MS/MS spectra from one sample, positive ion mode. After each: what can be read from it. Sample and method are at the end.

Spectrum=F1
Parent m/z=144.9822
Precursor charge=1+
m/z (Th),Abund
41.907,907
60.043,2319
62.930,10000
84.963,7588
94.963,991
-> Reads as inorganic or metal-containing ion. RT = 16 s

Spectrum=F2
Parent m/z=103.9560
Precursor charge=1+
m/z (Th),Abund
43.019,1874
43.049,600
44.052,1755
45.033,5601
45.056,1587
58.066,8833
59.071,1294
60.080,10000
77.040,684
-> No confident formula. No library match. RT = 29 s

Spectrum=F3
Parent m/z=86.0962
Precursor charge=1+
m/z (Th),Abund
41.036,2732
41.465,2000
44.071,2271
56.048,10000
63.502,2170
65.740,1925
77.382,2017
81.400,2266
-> Ion formula C5H12N+; adduct and structure open. May be an in-source fragment. Some main peaks are unassigned, so the spectrum may be mixed. RT = 35 s

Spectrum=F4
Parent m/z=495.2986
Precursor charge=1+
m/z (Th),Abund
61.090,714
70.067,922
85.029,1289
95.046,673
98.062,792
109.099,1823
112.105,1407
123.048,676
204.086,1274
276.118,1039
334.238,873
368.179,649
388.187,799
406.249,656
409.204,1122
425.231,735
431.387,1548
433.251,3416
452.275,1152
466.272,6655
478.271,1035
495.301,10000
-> No confident formula. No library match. RT = 42 s

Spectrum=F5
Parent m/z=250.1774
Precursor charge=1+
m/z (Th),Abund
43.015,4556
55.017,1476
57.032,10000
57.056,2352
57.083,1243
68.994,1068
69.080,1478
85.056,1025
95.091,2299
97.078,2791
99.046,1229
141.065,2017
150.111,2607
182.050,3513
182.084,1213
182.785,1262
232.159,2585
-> Ion formula probably C13H25NNaO2+. Another ion of the same compound would help confirm this. RT = 42 s

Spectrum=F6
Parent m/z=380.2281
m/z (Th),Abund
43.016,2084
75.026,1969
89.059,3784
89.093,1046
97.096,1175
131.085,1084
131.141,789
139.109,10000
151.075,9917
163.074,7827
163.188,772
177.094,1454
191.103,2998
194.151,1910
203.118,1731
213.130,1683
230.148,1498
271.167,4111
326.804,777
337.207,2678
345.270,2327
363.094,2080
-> Low-mass fragments fit 151.075 C9H11O2+, 131.085 C10H11+, 89.059 C4H9O2+. Possible markers: 89.059 (polyethylene glycol unit). No confident formula. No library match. RT = 48 s

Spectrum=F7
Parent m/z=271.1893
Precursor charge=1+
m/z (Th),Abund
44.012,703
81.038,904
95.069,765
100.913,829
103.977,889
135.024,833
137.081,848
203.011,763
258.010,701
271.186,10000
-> Ion formula probably C13H28NaO4+. Another ion of the same compound would help confirm this. RT = 49 s

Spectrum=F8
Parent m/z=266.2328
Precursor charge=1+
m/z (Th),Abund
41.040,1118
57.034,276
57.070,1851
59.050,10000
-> Ion formula probably C13H32NO4+. Another ion of the same compound would help confirm this. RT = 51 s

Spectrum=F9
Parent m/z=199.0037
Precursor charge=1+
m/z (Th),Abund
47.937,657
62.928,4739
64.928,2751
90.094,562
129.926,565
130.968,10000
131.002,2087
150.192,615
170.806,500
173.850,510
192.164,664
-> Reads as inorganic or metal-containing ion. RT = 56 s

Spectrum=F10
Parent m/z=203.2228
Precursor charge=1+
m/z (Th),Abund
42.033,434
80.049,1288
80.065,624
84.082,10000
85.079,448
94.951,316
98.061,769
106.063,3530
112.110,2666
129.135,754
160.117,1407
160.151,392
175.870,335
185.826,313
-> Ion formula probably C10H27N4+. RT = 58 s

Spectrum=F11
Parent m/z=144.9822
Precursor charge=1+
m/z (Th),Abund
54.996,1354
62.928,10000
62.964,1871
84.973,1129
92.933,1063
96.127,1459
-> Reads as inorganic or metal-containing ion. RT = 68 s

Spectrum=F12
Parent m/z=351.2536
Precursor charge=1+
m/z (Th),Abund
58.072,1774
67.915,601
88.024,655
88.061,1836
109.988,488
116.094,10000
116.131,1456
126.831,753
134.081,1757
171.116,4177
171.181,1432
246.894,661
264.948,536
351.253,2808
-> Low-mass fragments fit 134.081 C5H12NO3+. No confident formula. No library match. RT = 68 s

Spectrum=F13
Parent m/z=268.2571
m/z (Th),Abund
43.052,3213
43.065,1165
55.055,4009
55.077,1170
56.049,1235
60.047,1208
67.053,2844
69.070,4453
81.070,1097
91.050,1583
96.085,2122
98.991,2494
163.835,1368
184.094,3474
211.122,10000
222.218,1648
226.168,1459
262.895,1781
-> Low-mass fragments fit 56.049 C3H6N+. No confident formula. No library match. RT = 71 s

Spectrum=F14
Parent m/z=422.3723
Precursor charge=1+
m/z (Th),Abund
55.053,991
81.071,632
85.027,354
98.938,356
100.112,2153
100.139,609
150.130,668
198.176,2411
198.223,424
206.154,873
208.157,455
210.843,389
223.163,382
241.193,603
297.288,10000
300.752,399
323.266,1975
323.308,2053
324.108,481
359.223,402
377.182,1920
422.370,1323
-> Low-mass fragments fit 100.112 C6H14N+, 55.053 C4H7+. No confident formula. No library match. RT = 71 s

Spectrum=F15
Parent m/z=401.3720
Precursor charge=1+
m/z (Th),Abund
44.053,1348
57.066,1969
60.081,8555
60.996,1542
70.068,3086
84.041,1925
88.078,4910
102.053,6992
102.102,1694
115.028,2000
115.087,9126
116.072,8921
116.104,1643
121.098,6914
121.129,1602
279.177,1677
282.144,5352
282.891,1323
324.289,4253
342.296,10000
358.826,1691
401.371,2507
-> Neutral losses: C3H9N to 342.296. Low-mass fragments fit 102.102 C4H12N3+. No confident formula. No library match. RT = 74 s

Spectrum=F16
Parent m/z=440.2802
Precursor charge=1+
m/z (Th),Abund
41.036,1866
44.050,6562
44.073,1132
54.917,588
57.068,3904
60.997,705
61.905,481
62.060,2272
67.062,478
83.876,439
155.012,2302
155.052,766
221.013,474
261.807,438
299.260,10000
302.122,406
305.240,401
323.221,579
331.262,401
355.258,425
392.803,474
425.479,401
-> Ion formula probably C27H38NO4+. RT = 76 s.
Peak assignments: 331.262 C22H35O2+ (loss of C5H3NO2); 323.221 C19H31O4+ (loss of C8H7N); 299.260 C21H33N+•; 62.060 C2H8NO+; 44.050 C2H6N+

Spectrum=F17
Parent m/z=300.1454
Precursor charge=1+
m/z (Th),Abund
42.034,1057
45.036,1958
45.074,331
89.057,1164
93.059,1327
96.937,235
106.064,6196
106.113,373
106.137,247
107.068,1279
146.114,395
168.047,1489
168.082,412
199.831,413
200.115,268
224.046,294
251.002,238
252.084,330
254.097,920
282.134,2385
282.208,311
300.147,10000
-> Neutral losses: H2O to 282.134. Low-mass fragments fit 106.064 C7H8N+, 42.034 C2H4N+. No confident formula. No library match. RT = 80 s

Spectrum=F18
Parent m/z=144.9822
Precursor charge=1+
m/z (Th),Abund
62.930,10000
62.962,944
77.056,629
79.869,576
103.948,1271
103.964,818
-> Reads as inorganic or metal-containing ion. RT = 90 s

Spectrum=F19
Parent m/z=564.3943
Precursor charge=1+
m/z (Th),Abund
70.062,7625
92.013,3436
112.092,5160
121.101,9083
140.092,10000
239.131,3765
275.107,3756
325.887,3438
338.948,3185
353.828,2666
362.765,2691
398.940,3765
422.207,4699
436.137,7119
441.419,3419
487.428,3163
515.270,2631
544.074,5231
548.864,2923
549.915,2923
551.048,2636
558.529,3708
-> Low-mass fragments fit 140.092 C5H10N5+, 121.101 C9H13+. No confident formula. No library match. RT = 93 s

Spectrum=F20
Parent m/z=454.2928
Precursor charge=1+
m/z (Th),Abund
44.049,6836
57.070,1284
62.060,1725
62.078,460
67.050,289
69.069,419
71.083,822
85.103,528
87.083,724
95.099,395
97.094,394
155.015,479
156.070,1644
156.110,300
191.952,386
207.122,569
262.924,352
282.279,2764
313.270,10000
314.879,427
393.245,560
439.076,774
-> Ion formula probably C21H45NO7P+. This spectrum alone may not be enough to confirm it. RT = 98 s

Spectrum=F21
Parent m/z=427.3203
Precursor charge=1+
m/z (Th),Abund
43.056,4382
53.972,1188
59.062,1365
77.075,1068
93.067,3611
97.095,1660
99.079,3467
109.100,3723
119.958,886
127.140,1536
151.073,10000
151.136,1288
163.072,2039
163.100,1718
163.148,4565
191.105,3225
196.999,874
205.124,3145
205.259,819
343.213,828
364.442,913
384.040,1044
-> Ion formula probably C28H43O3+. Some main peaks are unassigned, so the spectrum may be mixed. RT = 104 s

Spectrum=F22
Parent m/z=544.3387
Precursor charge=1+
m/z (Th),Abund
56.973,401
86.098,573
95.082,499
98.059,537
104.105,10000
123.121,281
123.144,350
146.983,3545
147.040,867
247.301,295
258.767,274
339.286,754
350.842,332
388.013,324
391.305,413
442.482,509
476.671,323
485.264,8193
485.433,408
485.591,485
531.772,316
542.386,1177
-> Ion formula C26H52NNaO7P+; adduct and structure open. Another ion of the same compound would help confirm this. RT = 106 s

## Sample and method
Organism: Mus musculus
Run details: method: Q-TOF positive mode, MS/MS, CSH column
Project: Metabolomics Workbench ST000321 - GNPS - Effects of LGG on current drinkers gut metabolism
Repository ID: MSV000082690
